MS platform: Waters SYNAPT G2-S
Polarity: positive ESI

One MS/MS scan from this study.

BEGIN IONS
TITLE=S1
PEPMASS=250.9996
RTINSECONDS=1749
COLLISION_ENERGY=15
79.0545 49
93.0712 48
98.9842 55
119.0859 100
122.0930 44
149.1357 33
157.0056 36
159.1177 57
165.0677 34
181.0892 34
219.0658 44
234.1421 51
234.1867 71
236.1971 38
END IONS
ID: No confident formula. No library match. The spectrum may be mixed.
